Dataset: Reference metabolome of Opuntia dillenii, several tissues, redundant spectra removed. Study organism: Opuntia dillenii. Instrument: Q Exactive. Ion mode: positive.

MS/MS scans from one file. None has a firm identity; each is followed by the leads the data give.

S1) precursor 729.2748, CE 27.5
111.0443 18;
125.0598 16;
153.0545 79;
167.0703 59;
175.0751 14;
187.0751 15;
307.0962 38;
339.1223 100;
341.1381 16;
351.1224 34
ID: Best ion formula, uncertain: C37H45O15+. Confidence 0.83.

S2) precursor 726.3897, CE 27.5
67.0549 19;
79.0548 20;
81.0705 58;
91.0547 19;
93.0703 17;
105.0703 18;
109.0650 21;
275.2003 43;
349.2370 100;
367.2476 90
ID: Fragments with one fitting formula: 109.0650 C7H9O+, 105.0703 C8H9+, 91.0547 C7H7+, 81.0705 C6H9+, 79.0548 C6H7+. Possible markers: 91.0547 (benzyl or tropylium). Tentative formulas, best first: C33H60NO16+ (85% of fragment height). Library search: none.

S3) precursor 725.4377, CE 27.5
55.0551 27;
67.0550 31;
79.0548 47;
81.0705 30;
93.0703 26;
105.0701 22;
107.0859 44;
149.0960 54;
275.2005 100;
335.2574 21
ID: Fragments with one fitting formula: 149.0960 C10H13O+, 107.0859 C8H11+, 93.0703 C7H9+, 81.0705 C6H9+, 79.0548 C6H7+. Tentative formulas, best first: C39H66O10P+ (90% of fragment height). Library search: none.

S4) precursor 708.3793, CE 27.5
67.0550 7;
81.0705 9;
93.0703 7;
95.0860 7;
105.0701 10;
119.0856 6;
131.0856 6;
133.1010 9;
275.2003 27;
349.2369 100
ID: Tentatively CCC=CCC1C(=O)C=CC1CCCCCCCC(=O)OC(CO)COC1OC(COC2OC(CO)C(O)C(O)C2O)C(O)C(O)C1O or a related isomer (C33H54O15, [M+NH4]+). Confidence 0.50.
Ranked candidates for C33H54O15 [M+NH4]+: CCC=CCC1C(=O)C=CC1CCCCCCCC(=O)OC(CO)COC1OC(COC2OC(CO)C(O)C(O)C2O)C(O)C(O)C1O 0.05; CCC=CCC1C(=O)C=CC1CCCCCCCC(=O)OCC(O)COC1OC(COC2OC(CO)C(O)C(O)C2O)C(O)C(O)C1O (in silico) 0.05; not listed 0.90

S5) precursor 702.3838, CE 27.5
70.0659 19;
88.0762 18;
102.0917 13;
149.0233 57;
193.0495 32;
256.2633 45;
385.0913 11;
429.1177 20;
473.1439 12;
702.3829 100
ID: Fragments with one fitting formula: 102.0917 C5H12NO+, 88.0762 C4H10NO+. Tentative formulas, best first: C38H56NO11+ (82% of fragment height). Top candidate: [M+H]+ of C38H55NO11. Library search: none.

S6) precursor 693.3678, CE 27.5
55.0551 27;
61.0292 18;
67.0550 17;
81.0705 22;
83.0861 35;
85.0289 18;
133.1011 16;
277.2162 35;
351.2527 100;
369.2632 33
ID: Mass differences fit C12H20O10 to 369.2632. Best ion formula, uncertain: C33H57O15+. Confidence 0.63.

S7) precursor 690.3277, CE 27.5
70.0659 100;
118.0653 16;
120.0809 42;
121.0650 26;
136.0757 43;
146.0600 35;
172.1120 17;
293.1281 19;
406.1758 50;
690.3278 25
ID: Best ion formula, uncertain: C40H44N5O6+. Confidence 0.53.

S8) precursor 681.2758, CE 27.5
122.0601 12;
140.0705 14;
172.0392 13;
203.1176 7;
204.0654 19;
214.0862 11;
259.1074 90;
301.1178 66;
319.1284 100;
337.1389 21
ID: Fragments with one fitting formula: 140.0705 C7H10NO2+, 122.0601 C7H8NO+. Tentative formulas, best first: C34H41N4O11+ (100% of fragment height). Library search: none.
